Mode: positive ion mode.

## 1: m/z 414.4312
[95.0850, 4] = C7H11+;[104.9113, 4];[105.0315, 4];[109.1004, 5] = C8H13+;[121.1028, 4];[145.1051, 4];[177.0915, 9];[199.1156, 5];[205.1217, 4];[237.2255, 4];[273.1717, 4];[310.1593, 4];[337.0923, 4];[367.3837, 4];[378.4107, 8] = C26H52N+ (loss of 2 H2O);[396.4183, 50] = C26H54NO+ (loss of H2O);[397.4205, 21];[398.4245, 6];[401.2125, 7];[412.3143, 5];[412.3633, 6];[414.4281, 100] = C26H56NO2+ precursor
Result: Tentative composition C26H56NO2+. RT 460 s.

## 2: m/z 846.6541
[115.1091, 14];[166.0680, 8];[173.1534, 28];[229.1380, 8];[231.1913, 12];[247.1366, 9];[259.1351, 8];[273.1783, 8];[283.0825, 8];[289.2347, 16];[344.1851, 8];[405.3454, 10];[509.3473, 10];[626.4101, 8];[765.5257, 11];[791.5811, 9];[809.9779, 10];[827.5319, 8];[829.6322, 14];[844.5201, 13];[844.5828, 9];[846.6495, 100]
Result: Tentative composition C43H92NO14+. A better scan would help confirm this. RT 460 s.

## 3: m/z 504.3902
[96.0880, 8];[137.0902, 9];[140.0770, 9];[157.0835, 7] = C8H13O3+;[158.0906, 7];[161.1323, 7] = C12H17+;[213.1113, 77] = C11H17O4+;[214.1145, 9];[227.1262, 7] = C12H19O4+;[231.0168, 7];[231.1193, 57] = C11H19O5+;[313.2699, 35] = C19H37O3+ (loss of C8H17NO4);[314.2773, 25];[315.2784, 7];[356.2282, 8];[466.3085, 8];[467.3448, 9];[469.3506, 100] = C27H49O6+ (loss of H2O + NH3);[470.3543, 45];[471.3563, 9];[485.8105, 8];[495.8176, 10]
Result: Tentative composition C27H54NO7+. RT 462 s.

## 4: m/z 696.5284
[95.0861, 9] = C7H11+;[97.0982, 5];[133.0859, 8] = C6H13O3+;[165.1317, 7];[177.0903, 10] = C11H13O2+;[179.0695, 7] = C10H11O3+;[227.1351, 6];[229.1953, 6] = C17H25+;[233.2250, 5] = C17H29+;[309.2775, 100] = C20H37O2+;[310.2817, 23];[352.9711, 5];[377.1986, 9];[399.2325, 5];[601.3727, 5];[653.4516, 6];[678.4726, 6];[679.4992, 43] = C36H71O11+ (loss of NH3);[680.4957, 17] = C35H70NO11+ (loss of CH4);[693.4494, 9];[694.4634, 12];[696.5266, 89] = C36H74NO11+ precursor
Result: [M+NH4]+ of C36H70O11; a weak lead is CCCCCCCCC=CCCCCCCCC(=O)OCCOCCOCCOCCOCCOCCOCCOCCOCCO or something close to it. Likely class: Fatty Acyls. A better scan would help confirm this. RT 462 s.
Candidates for C36H70O11 [M+NH4]+, with the chance of each: CCCCCCCCC=CCCCCCCCC(=O)OCCOCCOCCOCCOCCOCCOCCOCCOCCO 0.60 | other 0.40

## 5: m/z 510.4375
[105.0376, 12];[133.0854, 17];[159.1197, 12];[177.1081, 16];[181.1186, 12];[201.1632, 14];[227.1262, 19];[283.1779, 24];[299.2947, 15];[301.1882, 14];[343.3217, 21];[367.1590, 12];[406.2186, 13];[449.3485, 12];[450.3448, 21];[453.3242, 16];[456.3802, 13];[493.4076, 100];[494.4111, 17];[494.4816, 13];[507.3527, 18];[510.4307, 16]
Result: The ion is C27H60NO7+. A better scan would help confirm this. RT 462 s.

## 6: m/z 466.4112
[111.0778, 7];[113.0583, 7] = C6H9O2+;[117.0869, 7];[131.0709, 8] = C6H11O3+;[133.0854, 10];[134.0898, 8];[145.1002, 8] = C11H13+;[149.0981, 7];[163.1448, 7];[177.1111, 12];[239.1475, 52] = C10H23O6+;[299.2996, 17];[300.2996, 11];[326.1981, 10];[343.3236, 15];[421.3716, 7];[429.3755, 8];[430.3483, 9];[449.3826, 100] = C25H53O6+ (loss of NH3);[450.3841, 31];[451.3948, 11];[466.4068, 14] = C25H56NO6+ precursor
Result: C25H56NO6+; most likely C25H52O6 as [M+NH4]+. No structure assigned. A better scan would help confirm this. RT 463 s.
Candidates for C25H52O6 [M+NH4]+, with the chance of each: CCCCCCCCCCCCCCCOCCOCCOCCOCCOCCO 0.35 | CC(C)CCCC(C)CCCC(C)CCOCCOCCOCCOCCOCCO 0.03 | other 0.62

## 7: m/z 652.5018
[95.0816, 17];[107.0850, 8] = C8H11+;[123.1122, 8];[147.1165, 13] = C11H15+;[151.0709, 8];[161.0919, 8];[162.1028, 8];[227.1272, 12] = C12H19O4+;[309.2779, 91] = C20H37O2+;[310.2809, 44];[313.1590, 8];[337.1040, 100];[338.1058, 9];[339.1075, 8];[377.3157, 9];[415.2412, 21];[635.4700, 42] = C34H67O10+ (loss of NH3);[636.4683, 11] = C33H66NO10+ (loss of CH4);[636.5316, 8];[638.4743, 10] = C33H68NO10+ (loss of CH2);[650.4464, 12];[652.4971, 79] = C34H70NO10+ precursor
Result: The ion is C34H70NO10+. Likely class: Fatty Acyls. A better scan would help confirm this. RT 463 s.

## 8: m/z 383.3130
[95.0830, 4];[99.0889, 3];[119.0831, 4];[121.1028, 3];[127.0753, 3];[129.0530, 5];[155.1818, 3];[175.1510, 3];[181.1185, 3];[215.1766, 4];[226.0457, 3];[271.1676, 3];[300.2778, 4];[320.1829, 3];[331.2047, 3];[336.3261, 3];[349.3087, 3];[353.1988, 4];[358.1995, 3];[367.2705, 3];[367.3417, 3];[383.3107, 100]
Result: The ion is C21H44NaO4+. This ion alone may not settle the call. RT 464 s.

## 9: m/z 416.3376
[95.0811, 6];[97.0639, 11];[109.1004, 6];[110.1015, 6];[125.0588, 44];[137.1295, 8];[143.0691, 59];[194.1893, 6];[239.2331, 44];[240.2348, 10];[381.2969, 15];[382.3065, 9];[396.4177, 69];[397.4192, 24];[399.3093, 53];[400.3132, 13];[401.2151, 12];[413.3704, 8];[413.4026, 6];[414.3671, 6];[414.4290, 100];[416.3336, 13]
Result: Tentative composition C23H46NO5+. RT 465 s.

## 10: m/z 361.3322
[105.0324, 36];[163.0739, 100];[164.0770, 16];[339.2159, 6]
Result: Tentative composition C21H45O4+. This ion alone may not settle the call. RT 465 s.

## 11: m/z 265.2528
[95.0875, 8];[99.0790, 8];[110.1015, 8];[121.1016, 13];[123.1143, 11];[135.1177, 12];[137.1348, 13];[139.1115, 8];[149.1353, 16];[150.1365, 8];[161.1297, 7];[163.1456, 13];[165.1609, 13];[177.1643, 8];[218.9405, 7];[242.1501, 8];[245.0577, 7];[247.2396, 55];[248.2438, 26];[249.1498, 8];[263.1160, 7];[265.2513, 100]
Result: The ion is C18H33O+. RT 466 s.

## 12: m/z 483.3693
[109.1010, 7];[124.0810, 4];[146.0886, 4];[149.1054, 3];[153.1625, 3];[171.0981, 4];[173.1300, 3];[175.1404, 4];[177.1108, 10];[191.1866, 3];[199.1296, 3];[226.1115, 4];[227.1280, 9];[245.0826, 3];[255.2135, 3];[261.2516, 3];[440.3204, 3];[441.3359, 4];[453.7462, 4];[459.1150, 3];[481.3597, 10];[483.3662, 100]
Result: Tentative composition C28H51O6+. Possibly formed in the source. RT 466 s.

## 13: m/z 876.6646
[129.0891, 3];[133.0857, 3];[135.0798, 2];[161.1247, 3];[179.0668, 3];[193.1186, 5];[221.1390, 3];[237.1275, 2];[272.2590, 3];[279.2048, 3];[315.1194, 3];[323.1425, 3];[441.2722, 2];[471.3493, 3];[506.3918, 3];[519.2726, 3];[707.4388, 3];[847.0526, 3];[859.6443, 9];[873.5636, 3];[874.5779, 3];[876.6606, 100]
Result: The ion is C44H94NO15+. A better scan would help confirm this. RT 468 s.

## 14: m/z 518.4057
[123.0755, 8];[125.0944, 15] = C8H13O+;[141.0920, 7] = C8H13O2+;[227.1270, 92] = C12H19O4+;[228.1314, 11];[239.2416, 8];[243.1242, 19];[245.1380, 100] = C12H21O5+;[246.1400, 34];[313.2719, 95] = C19H37O3+;[314.2765, 17];[366.1653, 4];[370.7372, 5];[377.1846, 6];[424.2866, 4];[481.3449, 23];[482.3557, 7];[483.3697, 55] = C28H51O6+ (loss of H2O + NH3);[484.3703, 20];[499.3662, 9];[515.3715, 5];[518.4048, 5] = C28H56NO7+ precursor
Result: Tentative composition C28H56NO7+. RT 468 s.

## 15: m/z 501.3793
[97.0998, 4] = C7H13+;[107.0854, 6] = C8H11+;[123.0792, 4] = C8H11O+;[125.0937, 9] = C8H13O+;[126.0964, 4];[177.1167, 4];[189.1082, 8];[209.1112, 5];[227.1260, 100] = C12H19O4+;[228.1290, 14];[243.1185, 7] = C12H19O5+;[245.1371, 96] = C12H21O5+;[246.1396, 13];[247.1390, 4];[313.2718, 72] = C19H37O3+ (loss of C9H16O4);[314.2751, 21];[467.3757, 4];[481.3563, 9];[483.3664, 58] = C28H51O6+ (loss of H2O);[484.3689, 16];[485.3747, 4];[499.3279, 5]
Result: Tentative composition C28H53O7+. RT 468 s.

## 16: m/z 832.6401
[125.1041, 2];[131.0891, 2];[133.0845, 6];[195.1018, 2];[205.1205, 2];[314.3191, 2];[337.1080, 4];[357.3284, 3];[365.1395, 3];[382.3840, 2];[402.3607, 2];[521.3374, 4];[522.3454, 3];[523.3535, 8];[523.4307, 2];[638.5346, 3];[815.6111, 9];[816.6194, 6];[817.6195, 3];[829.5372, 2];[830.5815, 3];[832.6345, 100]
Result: The ion is C42H90NO14+. A better scan would help confirm this. RT 470 s.

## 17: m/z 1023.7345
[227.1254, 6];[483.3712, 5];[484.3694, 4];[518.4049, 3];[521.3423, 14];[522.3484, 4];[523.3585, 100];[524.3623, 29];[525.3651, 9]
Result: Tentative composition C56H104NaO14+. Much of the strong signal is not assigned to this ion. RT 470 s.

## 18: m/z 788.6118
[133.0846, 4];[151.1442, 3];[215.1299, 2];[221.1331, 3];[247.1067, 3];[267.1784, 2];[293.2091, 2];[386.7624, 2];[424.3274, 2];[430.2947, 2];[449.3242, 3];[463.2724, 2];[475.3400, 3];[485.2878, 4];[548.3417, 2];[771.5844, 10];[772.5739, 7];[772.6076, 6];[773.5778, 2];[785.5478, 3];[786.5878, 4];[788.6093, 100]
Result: The ion is C40H86NO13+. A better scan would help confirm this. RT 473 s.

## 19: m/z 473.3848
[217.1423, 24] = C11H21O4+;[218.1404, 4];[239.2346, 9] = C16H31O+;[240.2344, 5];[313.2728, 25] = C19H37O3+ (loss of C8H16O3);[314.2767, 10];[331.2857, 6] = C19H39O4+ (loss of C8H14O2);[433.3430, 4];[453.3927, 3];[455.3725, 100] = C27H51O5+ (loss of H2O);[456.3741, 20];[457.3716, 5];[471.3530, 3]
Result: Tentative composition C27H53O6+. RT 473 s.

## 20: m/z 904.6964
[115.0755, 5] = C6H11O2+;[115.1138, 6];[137.0952, 6] = C9H13O+;[161.0944, 6] = C11H13O+;[173.1515, 9] = C10H21O2+;[201.1321, 5];[231.1984, 11];[233.1884, 5] = C16H25O+;[249.1203, 6];[249.1957, 5];[289.2364, 10] = C16H33O4+;[328.0031, 6];[347.2790, 6] = C19H39O5+;[365.1436, 6] = C15H25O10+;[403.2545, 6];[411.3547, 6];[421.2287, 6];[435.2911, 6];[495.3628, 9];[497.3857, 9] = C29H53O6+;[731.3809, 6];[904.6921, 100] = C46H98NO15+ precursor
Result: Tentative composition C46H98NO15+. This ion alone may not settle the call. RT 473 s.

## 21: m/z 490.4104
[109.0988, 3];[183.1765, 3];[194.1532, 3];[215.1737, 3];[217.1393, 10];[235.2026, 3];[240.2389, 3];[258.2589, 4];[279.2280, 4];[313.2728, 32] = C19H37O3+ (loss of C8H19NO3);[313.3114, 3];[314.2787, 9];[331.2839, 7] = C19H39O4+ (loss of C8H17NO2);[332.2838, 5];[366.3098, 4];[411.3676, 4];[437.3842, 4];[449.3482, 3];[453.3439, 3];[455.3711, 100] = C27H51O5+ (loss of H2O + NH3);[456.3757, 24];[457.3747, 5]
Result: Tentative composition C27H56NO6+. RT 473 s.

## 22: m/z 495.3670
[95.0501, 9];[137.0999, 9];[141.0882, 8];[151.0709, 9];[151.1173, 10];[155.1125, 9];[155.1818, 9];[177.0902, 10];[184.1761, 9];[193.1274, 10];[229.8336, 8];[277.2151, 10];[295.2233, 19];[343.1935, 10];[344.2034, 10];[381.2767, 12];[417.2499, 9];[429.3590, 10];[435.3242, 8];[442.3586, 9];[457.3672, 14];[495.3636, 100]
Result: The ion is C27H52NaO6+. This ion alone may not settle the call. RT 474 s.

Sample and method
Sample origin: Homo sapiens
Instrument: maXis
Sample metadata: material: skin swab
Study: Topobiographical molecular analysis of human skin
